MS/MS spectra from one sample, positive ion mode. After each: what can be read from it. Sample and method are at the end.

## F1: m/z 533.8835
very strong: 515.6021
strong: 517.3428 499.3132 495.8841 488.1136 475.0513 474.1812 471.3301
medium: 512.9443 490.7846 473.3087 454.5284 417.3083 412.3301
Likely inorganic or metal-containing ion. A better scan would help confirm this. (p = 0.78). RT 0.2 min.

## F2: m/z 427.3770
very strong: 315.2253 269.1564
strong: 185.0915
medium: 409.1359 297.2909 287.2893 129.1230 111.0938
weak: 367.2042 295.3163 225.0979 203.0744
Tentative composition C26H51O4+. A better scan would help confirm this. Some main peaks are unassigned, so the spectrum may be mixed. RT 0.8 min.

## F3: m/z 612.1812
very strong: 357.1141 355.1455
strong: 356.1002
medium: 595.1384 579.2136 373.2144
Likely siloxane background ion. A better scan would help confirm this. (p = 0.93). RT 1.2 min.

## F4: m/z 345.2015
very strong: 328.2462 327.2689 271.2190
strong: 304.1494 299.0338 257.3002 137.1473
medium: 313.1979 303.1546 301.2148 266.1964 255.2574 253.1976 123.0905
Neutral losses: C3H6 to 303.1546. Small ions: 123.0905 C7H11N2+. RT 1.8 min.

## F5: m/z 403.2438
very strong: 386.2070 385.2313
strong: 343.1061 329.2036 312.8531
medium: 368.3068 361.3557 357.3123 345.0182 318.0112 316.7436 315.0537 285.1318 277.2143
Tentative composition C22H36NaO5+. RT 1.9 min.

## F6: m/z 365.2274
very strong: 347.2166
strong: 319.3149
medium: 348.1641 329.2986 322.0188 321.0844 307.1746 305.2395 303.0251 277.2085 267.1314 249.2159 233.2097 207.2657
Neutral losses: H2O to 347.2166. Ranked ion formulas (unconfirmed): C16H33N2O7+ (score 0.39, explains 32%). RT 2.1 min.

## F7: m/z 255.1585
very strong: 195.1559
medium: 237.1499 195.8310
Ion formula C14H23O4+; adduct and structure open. A better scan would help confirm this. Some main peaks are unassigned, so the spectrum may be mixed. RT 2.9 min.

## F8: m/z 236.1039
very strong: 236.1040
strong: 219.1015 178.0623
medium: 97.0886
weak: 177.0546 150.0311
Ranked ion formulas (unconfirmed): C9H19NO4P+ (score 0.17, explains 100%); C14H15NNaO+ (score 0.15, explains 100%). RT 3.0 min.

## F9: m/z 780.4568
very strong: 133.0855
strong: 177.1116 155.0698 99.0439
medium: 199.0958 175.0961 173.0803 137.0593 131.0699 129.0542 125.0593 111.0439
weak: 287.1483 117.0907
Small ions: 111.0439 C6H7O2+, 99.0439 C5H7O2+. RT 3.1 min.

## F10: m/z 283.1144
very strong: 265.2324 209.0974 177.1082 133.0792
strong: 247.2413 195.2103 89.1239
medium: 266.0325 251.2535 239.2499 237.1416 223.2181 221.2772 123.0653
Ion formula C12H20NaO6+; adduct and structure open. A better scan would help confirm this. Some main peaks are unassigned, so the spectrum may be mixed. RT 3.3 min.

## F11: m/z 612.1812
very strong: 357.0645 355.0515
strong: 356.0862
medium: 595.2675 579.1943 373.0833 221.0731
Ranked ion formulas (unconfirmed): C27H35NO13P+ (score 0.09, explains 87%). RT 3.5 min.

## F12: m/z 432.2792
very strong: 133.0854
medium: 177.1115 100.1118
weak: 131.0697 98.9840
Likely Nonaethylene glycol, OCCOCCOCCOCCOCCOCCOCCOCCOCCO (C18H38O10, [M+NH4]+). Likely class: Organooxygen compounds. (p = 0.75). RT 3.8 min.
Peaks: 177.1115 C8H17O4+ (piece *CCOCCOCCOCCO); 133.0854 C6H13O3+ (piece *CCOCCOCCO); 131.0697 C6H11O3+
Structure candidates for C18H38O10 [M+NH4]+, most likely first: Nonaethylene glycol, OCCOCCOCCOCCOCCOCCOCCOCCOCCO (0.75); something else (0.25)

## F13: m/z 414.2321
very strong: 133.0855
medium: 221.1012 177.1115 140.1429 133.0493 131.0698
Ranked ion formulas (unconfirmed): C17H36NO10+ (score 0.84, explains 86%). Under C17H36NO10+: fragments: 221.1012 C9H17O6+, 177.1115 C8H17O4+, 133.0855 C6H13O3+, 133.0493 C5H9O4+, 131.0698 C6H11O3+. RT 4.2 min.

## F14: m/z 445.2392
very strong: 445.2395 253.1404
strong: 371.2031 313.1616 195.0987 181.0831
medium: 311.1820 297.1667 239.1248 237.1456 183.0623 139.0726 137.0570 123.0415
Tentative composition C20H38NaO9+. (p = 0.69). RT 4.3 min.
Peaks: 445.2395 C20H38NaO9+ (precursor); 371.2031 C17H32NaO7+ (loss of C3H6O2); 313.1616 C14H26NaO6+; 311.1820 C15H28NaO5+; 297.1667 C14H26NaO5+; 253.1404 C12H22NaO4+; 239.1248 C11H20NaO4+; 237.1456 C12H22NaO3+; 195.0987 C9H16NaO3+; 183.0623 C7H12NaO4+; 181.0831 C8H14NaO3+; 139.0726 C6H12NaO2+; 137.0570 C6H10NaO2+; 123.0415 C5H8NaO2+

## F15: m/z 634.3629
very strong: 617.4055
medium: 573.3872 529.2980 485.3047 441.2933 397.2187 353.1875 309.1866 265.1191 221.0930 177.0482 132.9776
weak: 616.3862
Ion formula C27H56NO15+; adduct and structure open. A better scan would help confirm this. Some main peaks are unassigned, so the spectrum may be mixed. RT 4.4 min.

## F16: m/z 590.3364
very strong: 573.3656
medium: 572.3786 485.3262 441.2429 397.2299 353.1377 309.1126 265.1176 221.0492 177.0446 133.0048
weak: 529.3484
Ion formula C25H52NO14+; adduct and structure open. A better scan would help confirm this. Some main peaks are unassigned, so the spectrum may be mixed. RT 4.4 min.

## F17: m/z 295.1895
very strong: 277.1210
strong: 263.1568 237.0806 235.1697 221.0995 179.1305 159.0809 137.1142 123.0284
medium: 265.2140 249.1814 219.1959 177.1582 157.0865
Tentative composition C17H27O4+. Some main peaks are unassigned, so the spectrum may be mixed. RT 4.5 min.

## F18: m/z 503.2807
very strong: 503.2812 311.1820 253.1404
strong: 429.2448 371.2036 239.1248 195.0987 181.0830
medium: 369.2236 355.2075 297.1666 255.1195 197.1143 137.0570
No confident match or formula. RT 4.7 min.

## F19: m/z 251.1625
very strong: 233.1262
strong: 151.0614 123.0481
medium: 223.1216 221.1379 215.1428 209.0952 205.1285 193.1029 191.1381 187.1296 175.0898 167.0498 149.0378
Tentative composition C15H23O3+. A better scan would help confirm this. Some main peaks are unassigned, so the spectrum may be mixed. RT 5.0 min.

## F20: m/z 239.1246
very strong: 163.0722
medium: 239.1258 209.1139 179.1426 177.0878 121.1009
Tentative composition C11H20NaO4+. This spectrum alone may not be enough to confirm it. (p = 0.69). RT 5.1 min.
Peaks: 239.1258 C11H20NaO4+ (precursor); 209.1139 C10H18NaO3+ (loss of CH2O); 177.0878 C9H14NaO2+ (loss of C2H6O2); 163.0722 C8H12NaO2+ (loss of C3H8O2); 121.1009 C9H13+

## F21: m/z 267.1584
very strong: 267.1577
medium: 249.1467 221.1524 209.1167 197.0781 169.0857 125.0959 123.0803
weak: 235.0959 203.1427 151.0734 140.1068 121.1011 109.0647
C15H23O4+; most likely C15H22O4 as [M+H]+. No structure assigned. (p = 0.86). RT 5.1 min.
Peaks: 267.1577 C15H23O4+ (precursor); 249.1467 C15H21O3+ (loss of H2O); 221.1524 C14H21O2+ (loss of CH2O2); 209.1167 C12H17O3+ (loss of C3H6O); 203.1427 C14H19O+ (loss of CH2O2 + H2O); 169.0857 C9H13O3+ (loss of C6H10O); 125.0959 C8H13O+; 123.0803 C8H11O+; 121.1011 C9H13+; 109.0647 C7H9O+

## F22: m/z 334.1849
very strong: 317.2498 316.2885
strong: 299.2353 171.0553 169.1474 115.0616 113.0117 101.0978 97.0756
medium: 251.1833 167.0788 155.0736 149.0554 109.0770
Small ions: 97.0756 C5H9N2+. RT 5.2 min.

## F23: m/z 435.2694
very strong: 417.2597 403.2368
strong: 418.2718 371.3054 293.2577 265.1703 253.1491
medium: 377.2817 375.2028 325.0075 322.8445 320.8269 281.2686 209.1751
Tentative composition C23H40NaO6+. Some main peaks are unassigned, so the spectrum may be mixed. RT 5.3 min.

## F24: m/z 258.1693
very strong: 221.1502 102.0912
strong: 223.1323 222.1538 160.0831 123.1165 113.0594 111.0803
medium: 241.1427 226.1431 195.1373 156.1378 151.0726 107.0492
Ion formula C13H24NO4+; adduct and structure open. (p = 0.97). RT 5.4 min.
Peaks: 241.1427 C13H21O4+ (loss of NH3); 226.1431 C12H20NO3+ (loss of CH4O); 223.1323 C13H19O3+ (loss of H2O + NH3); 195.1373 C12H19O2+ (loss of CH5NO2); 156.1378 C9H18NO+; 123.1165 C9H15+; 113.0594 C6H9O2+; 111.0803 C7H11O+; 107.0492 C7H7O+

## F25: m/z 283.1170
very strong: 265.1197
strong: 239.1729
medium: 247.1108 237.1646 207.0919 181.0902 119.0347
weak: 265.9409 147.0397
Tentative composition C14H19O6+. A better scan would help confirm this. Some main peaks are unassigned, so the spectrum may be mixed. RT 5.9 min.

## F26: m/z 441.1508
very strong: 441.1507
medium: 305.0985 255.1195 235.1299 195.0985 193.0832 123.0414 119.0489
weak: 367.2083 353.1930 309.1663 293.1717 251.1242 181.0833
C22H26NaO8+; most likely C22H26O8 as [M+Na]+. No structure assigned. (p = 0.89). RT 5.9 min.
Peaks: 441.1507 C22H26NaO8+ (precursor); 305.0985 C14H18NaO6+; 255.1195 C11H20NaO5+; 251.1242 C12H20NaO4+; 235.1299 C12H20NaO3+; 195.0985 C9H16NaO3+; 193.0832 C9H14NaO3+; 181.0833 C8H14NaO3+; 123.0414 C5H8NaO2+; 119.0489 C8H7O+
Structure candidates for C22H26O8 [M+Na]+, most likely first: Cc1ccc(C(=O)OCC(O)C(O)C(O)C(O)COC(=O)c2ccc(C)cc2)cc1 (in silico) (0.13); O=C(Cc1ccccc1)OCC(O)C(O)C(O)C(O)COC(=O)Cc1ccccc1 (0.03); something else (0.84)

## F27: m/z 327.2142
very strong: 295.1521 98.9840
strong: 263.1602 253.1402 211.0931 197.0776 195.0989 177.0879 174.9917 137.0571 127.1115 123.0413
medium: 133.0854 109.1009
Small ions: 127.1115 C8H15O+, 109.1009 C8H13+. RT 6.0 min.

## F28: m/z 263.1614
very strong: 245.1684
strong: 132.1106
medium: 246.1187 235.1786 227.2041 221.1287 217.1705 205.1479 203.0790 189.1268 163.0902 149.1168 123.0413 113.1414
Tentative composition C16H23O3+. A better scan would help confirm this. Some main peaks are unassigned, so the spectrum may be mixed. RT 6.0 min.

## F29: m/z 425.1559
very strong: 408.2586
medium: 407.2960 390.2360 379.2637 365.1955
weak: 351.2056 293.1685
Tentative composition C22H26NaO7+. This ion alone may not settle the call. Some main peaks are unassigned, so the spectrum may be mixed. RT 6.2 min.

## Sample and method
Source: Homo sapiens
Acquired on: LTQ Orbitrap Velos
Study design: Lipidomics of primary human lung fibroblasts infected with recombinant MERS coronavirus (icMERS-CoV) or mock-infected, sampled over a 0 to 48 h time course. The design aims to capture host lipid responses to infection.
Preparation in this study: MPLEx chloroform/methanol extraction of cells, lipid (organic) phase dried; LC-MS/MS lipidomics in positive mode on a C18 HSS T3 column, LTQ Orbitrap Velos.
Sample metadata: time: 24 h; treatment: mock infection (control); material: primary lung fibroblasts; method: lipidomics LC-MS/MS, HSST3 column, positive mode
Study: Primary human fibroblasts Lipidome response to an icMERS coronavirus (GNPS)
